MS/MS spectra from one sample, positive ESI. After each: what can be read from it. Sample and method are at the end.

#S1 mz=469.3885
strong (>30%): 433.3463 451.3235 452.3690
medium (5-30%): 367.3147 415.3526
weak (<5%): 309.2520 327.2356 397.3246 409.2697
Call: Tentative composition C28H53O5+. A better scan would help confirm this. Some main peaks are unassigned, so the spectrum may be mixed. Eluted at 7.3 min.

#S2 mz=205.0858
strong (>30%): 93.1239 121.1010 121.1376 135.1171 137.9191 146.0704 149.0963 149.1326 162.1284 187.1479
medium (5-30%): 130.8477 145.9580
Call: Tentative composition C12H13O3+. Eluted at 7.3 min.

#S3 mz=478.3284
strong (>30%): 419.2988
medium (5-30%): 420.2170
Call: Ion formula C24H49NO6P+; adduct and structure open. A better scan would help confirm this. Eluted at 7.5 min.

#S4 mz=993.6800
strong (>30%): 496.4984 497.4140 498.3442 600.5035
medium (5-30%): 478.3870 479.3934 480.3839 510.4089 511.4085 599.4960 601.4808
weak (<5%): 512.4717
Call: Tentative composition C48H101N2O14P2+. The selected precursor is its M+2 isotope peak. Eluted at 7.5 min.

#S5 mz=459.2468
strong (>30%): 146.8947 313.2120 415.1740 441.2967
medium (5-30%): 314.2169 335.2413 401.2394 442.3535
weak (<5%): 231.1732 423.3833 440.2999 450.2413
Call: Tentative composition C21H41NaO7P+. A better scan would help confirm this. Eluted at 7.6 min.

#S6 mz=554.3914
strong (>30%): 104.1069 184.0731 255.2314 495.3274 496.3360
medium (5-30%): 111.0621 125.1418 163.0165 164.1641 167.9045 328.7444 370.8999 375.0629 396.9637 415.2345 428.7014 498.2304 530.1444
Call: Tentative composition C26H57N3O7P+. A better scan would help confirm this. Eluted at 7.6 min.

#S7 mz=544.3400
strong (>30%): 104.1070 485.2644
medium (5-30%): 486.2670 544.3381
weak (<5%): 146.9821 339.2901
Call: Likely the lipid LPC 20:4 (C28H50NO7P, [M+H]+). Eluted at 7.7 min.
Peak assignments: 544.3381: C28H51NO7P+ precursor; 485.2644: C25H42O7P+ (loss of C3H9N); 104.1070: C5H14NO+

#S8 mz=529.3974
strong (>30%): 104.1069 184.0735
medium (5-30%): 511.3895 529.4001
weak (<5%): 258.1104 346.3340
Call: Losses from the precursor: H2O to 511.3895. Tentative formulas, best first: C25H58N2O7P+ (96% of fragment height); C30H54N2NaO4+ (96% of fragment height). Assuming C25H58N2O7P+: peaks explained: 511.3895 C25H56N2O6P+, 184.0735 C5H15NO4P+, 104.1069 C5H14NO+. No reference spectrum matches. Eluted at 7.8 min.

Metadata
Species: Homo sapiens
Mass spectrometer: LTQ Velos ETD
Study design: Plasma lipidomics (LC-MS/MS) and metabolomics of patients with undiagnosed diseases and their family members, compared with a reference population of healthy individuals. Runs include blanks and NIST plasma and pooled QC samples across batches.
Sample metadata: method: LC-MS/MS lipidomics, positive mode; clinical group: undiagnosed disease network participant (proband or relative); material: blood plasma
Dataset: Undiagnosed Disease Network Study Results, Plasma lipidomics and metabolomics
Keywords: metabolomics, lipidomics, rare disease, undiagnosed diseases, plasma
